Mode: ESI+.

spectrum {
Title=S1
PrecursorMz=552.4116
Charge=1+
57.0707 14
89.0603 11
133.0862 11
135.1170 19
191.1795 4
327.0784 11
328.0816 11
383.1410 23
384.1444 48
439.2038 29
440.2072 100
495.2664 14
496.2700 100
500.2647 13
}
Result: Ion formula probably C28H58NO9+. The call may need more than this one scan. Much of the strong signal is not assigned to this ion. It comes off at 647 s. CE 27.5.

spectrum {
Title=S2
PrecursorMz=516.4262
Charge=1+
57.0707 51 C4H9+
71.0862 12 C5H11+
81.0705 7 C6H9+
85.1018 7 C6H13+
90.9772 7
95.0861 15 C7H11+
96.9627 8
109.1017 12 C8H13+
127.1120 62 C8H15O+
145.1225 22 C8H17O2+
155.1432 23 C10H19O+
158.9644 7
327.2532 61 C19H35O4+
355.2844 100
}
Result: Ion formula C29H58NO6+; adduct and structure open. Likely class: Glycerolipids. It comes off at 647 s. CE 27.5.

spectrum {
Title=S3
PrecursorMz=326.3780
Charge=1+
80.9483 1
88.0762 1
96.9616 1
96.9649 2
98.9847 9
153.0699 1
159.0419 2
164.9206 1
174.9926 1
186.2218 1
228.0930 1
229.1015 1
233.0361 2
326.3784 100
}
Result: Ion formula probably C22H48N+. It comes off at 647 s. CE 27.5.

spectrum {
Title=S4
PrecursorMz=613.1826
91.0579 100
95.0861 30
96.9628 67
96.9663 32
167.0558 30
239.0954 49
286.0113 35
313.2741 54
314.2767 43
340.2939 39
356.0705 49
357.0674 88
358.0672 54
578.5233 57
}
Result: Small ions: 95.0861 C7H11+. The spectrum may be mixed. It comes off at 648 s. CE 27.5.

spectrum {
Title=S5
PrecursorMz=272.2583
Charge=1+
57.0707 4 C4H9+
58.0660 7 C3H8N+
71.0863 3 C5H11+
85.1017 2 C6H13+
90.0554 2 C3H8NO2+
90.9773 2
95.0861 1 C7H11+
96.9639 4
104.0711 19 C4H10NO2+
109.1015 1 C8H13+
195.1380 1
212.1645 1
237.1488 1
272.2587 100 C16H34NO2+ (precursor)
}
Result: [M+H]+ of C16H33NO2; probably 2-(Dodecyldimethylammonio)acetate, CCCCCCCCCCCC[N+](C)(C)CC(=O)[O-] or a near isomer. Likely class: Carboxylic acids and derivatives. It comes off at 648 s. CE 27.5.
Structure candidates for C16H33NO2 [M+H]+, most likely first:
2-(Dodecyldimethylammonio)acetate, CCCCCCCCCCCC[N+](C)(C)CC(=O)[O-]: 0.70
not listed: 0.30

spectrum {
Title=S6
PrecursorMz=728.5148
57.0707 8 C4H9+
69.0706 8 C5H9+
83.0862 17 C6H11+
89.0603 68 C4H9O2+
95.0861 11 C7H11+
107.0860 20 C8H11+
121.1015 25
133.0861 58 C6H13O3+
135.1170 100
149.1175 11
149.1327 10
177.1125 17 C8H17O4+
191.1796 14 C14H23+
687.4410 11
}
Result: Ion formula probably C36H74NO13+. The call may need more than this one scan. It comes off at 648 s. CE 27.5.
Structure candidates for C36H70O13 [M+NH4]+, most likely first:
CCCCCCCCCC(=O)OCCOCCOCCOCCOCCOCCOCCOCCOCCOCCOC(=O)CCCCC: 0.12
CCCCC(CC)C(=O)OCCOCCOCCOCCOCCOCCOCCOCCOCCOCCOC(=O)C(CC)CCCC: 0.08
CCCCCCCC(=O)OCCOCCOCCOCCOCCOCCOCCOCCOCCOCCOC(=O)C(CC)CCCC: 0.04
not listed: 0.76

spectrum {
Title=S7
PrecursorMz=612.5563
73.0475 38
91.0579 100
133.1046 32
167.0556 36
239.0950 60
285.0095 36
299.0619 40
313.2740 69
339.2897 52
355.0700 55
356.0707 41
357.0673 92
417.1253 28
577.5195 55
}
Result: Ion formula C37H74NO5+; adduct and structure open. Much of the strong signal is not assigned to this ion. The spectrum may be mixed. It comes off at 649 s. CE 27.5.

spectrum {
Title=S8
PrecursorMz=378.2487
57.0706 5 C4H9+ (piece *CCCC)
89.0603 6 C4H9O2+
96.9624 4
96.9657 5
106.9511 4
107.9672 3
129.0184 71 C5H5O4+
157.0133 7 C6H5O5+
164.9206 10
185.0810 100 C9H13O4+
213.0759 3
224.8766 7
245.1382 10
259.1541 5
}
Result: [M+NH4]+ of C18H32O7, probably Tributyl citrate, CCCCOC(=O)CC(O)(CC(=O)OCCCC)C(=O)OCCCC. Likely class: Carboxylic acids and derivatives. It comes off at 649 s. CE 27.5.
Structure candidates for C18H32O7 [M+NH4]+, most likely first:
Tributyl citrate, CCCCOC(=O)CC(O)(CC(=O)OCCCC)C(=O)OCCCC: 0.72
tris(2-methylpropyl) 2-hydroxypropane-1,2,3-tricarboxylate, CC(C)COC(=O)CC(O)(CC(=O)OCC(C)C)C(=O)OCC(C)C: 0.05
dibutyl 2-(1-butylperoxyethenyl)-2-hydroxybutanedioate, C=C(OOCCCC)C(O)(CC(=O)OCCCC)C(=O)OCCCC: 0.03
not listed: 0.20

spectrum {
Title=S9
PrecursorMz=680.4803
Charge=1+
55.0294 5
57.0707 3
96.9655 1
383.1411 1
439.2040 15 C26H32O4P+
495.2665 100 C30H40O4P+
551.3292 73 C34H48O4P+
555.3239 5
607.3914 30
611.3864 5
663.4534 5
667.4493 3
}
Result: Tentatively Tris(2,4-di-tert-butylphenyl)phosphate, CC(C)(C)c1ccc(OP(=O)(Oc2ccc(C(C)(C)C)cc2C(C)(C)C)Oc2ccc(C(C)(C)C)cc2C(C)(C)C)c(C(C)(C)C)c1 or a related isomer (C42H63O4P, [M+NH4]+). Likely class: Organic phosphoric acids and derivatives. It comes off at 649 s. CE 27.5.
Structure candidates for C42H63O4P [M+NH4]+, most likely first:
Tris(2,4-di-tert-butylphenyl)phosphate, CC(C)(C)c1ccc(OP(=O)(Oc2ccc(C(C)(C)C)cc2C(C)(C)C)Oc2ccc(C(C)(C)C)cc2C(C)(C)C)c(C(C)(C)C)c1: 0.41
not listed: 0.59

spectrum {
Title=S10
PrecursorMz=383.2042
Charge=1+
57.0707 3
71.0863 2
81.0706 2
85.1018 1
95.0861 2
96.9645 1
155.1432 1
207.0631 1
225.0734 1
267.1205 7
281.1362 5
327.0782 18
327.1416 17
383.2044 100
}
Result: Ion formula C18H32NaO7+; adduct and structure open. It comes off at 650 s. CE 27.5.

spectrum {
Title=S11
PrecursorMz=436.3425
57.0707 22 C4H9+
71.0862 30 C5H11+
80.9485 7
89.0603 13
96.9224 27
96.9623 24
96.9658 27
149.0236 100 C8H5O3+
164.9207 60
167.0338 31 C8H7O4+
191.0707 13 C11H11O3+
209.0809 28 C11H13O4+
232.9081 85
300.8964 14
}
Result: Tentatively Diisononyl phthalate, CC(C)CCCCCCOC(=O)c1ccccc1C(=O)OCCCCCCC(C)C or a related isomer (C26H42O4, [M+NH4]+). Likely class: Benzene and substituted derivatives. A better scan would help confirm this. It comes off at 650 s. CE 27.5.
Structure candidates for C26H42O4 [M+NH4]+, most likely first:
Diisononyl phthalate, CC(C)CCCCCCOC(=O)c1ccccc1C(=O)OCCCCCCC(C)C: 0.35
Dinonyl phthalate, CCCCCCCCCOC(=O)c1ccccc1C(=O)OCCCCCCCCC: 0.04
Octyl decyl phthalate, CCCCCCCCCCOC(=O)c1ccccc1C(=O)OCCCCCCCC: 0.03
not listed: 0.58

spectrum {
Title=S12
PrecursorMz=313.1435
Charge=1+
57.0707 11 C4H9+
59.0499 3
71.0863 6 C5H11+
81.0705 5 C6H9+
83.0861 4 C6H11+
85.1018 4 C6H13+
91.0548 100 C7H7+
95.0860 6 C7H11+
96.9635 3
109.1015 5 C8H13+
123.1171 3
149.0235 36 C8H5O3+
191.0706 6 C11H11O3+
209.0809 7 C11H13O4+
}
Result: [M+H]+ of C19H20O4; probably Benzyl butyl phthalate, CCCCOC(=O)c1ccccc1C(=O)OCc1ccccc1 or a near isomer. Likely class: Benzene and substituted derivatives. The spectrum may be mixed. It comes off at 651 s. CE 27.5.
Structure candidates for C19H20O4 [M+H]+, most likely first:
Benzyl butyl phthalate, CCCCOC(=O)c1ccccc1C(=O)OCc1ccccc1: 0.90
not listed: 0.10

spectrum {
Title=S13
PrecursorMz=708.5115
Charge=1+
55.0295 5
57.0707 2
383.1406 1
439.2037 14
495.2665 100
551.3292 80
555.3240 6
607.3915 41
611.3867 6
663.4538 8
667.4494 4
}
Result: Tentative formulas, best first: C46H66N3O3+, score 0.09. Small ions: 55.0295 C2H3N2+. It comes off at 652 s. CE 27.5.

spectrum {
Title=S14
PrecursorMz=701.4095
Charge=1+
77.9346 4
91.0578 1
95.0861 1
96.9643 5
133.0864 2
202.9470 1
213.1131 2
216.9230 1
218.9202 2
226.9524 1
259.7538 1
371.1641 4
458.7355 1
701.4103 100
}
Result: Ion formula C42H63KO4P+; adduct and structure open. Another ion of the same compound would help confirm this. It comes off at 652 s. CE 27.5.

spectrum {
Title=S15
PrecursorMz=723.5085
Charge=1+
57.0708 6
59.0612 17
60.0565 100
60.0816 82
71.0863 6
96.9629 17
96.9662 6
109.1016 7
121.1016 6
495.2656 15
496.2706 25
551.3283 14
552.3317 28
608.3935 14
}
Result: Small ions: 109.1016 C8H13+, 71.0863 C5H11+, 59.0612 C2H7N2+. It comes off at 653 s. CE 27.5.

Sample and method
Source: Homo sapiens
Instrument: Thermo Q Exactive Orbitrap
Clinical group: healthy
Material: adipose tissue
Extract: hexane phase (neutral lipids)
Run details: extraction phase: HEX; chromatography: Reversed phase; Thermo Accucore C18 (150 x 2.1mm,2.6um); sample source: Gluteal WAT
Dataset: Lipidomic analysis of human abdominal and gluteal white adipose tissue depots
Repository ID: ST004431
